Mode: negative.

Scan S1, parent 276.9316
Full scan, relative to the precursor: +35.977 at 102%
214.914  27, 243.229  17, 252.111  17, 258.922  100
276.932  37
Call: Likely inorganic or metal-containing ion. RT 7.9 min. CE 77.

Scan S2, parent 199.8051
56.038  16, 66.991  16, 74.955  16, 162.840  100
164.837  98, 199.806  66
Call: Likely inorganic or metal-containing ion. RT 7.9 min. CE 77.

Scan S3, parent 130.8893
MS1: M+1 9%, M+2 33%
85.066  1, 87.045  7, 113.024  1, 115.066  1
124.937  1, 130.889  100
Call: No annotation. RT 7.9 min. CE 77.

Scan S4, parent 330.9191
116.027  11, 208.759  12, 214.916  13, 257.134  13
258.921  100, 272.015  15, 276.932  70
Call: Likely inorganic or metal-containing ion. RT 7.9 min. CE 77.

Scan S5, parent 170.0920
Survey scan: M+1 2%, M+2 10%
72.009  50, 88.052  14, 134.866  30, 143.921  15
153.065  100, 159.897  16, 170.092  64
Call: Losses from the precursor: NH3 to 153.065. RT 7.9 min. CE 77.

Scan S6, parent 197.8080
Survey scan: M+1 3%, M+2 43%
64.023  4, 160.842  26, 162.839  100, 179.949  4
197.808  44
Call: Likely inorganic or metal-containing ion. RT 7.9 min. CE 77.

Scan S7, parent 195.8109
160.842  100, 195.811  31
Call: Likely inorganic or metal-containing ion. A better scan would help confirm this. RT 7.9 min. CE 77.

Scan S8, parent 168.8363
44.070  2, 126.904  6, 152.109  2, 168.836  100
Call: Likely inorganic or metal-containing ion. A better scan would help confirm this. RT 7.9 min. CE 77.

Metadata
Organism: Escherichia coli
Acquired on: Thermo Orbitrap Exploris 240
Strain: clinical isolate
Material: bacterial cell pellet
Dose: 4x MIC
Time: 4 h
Title: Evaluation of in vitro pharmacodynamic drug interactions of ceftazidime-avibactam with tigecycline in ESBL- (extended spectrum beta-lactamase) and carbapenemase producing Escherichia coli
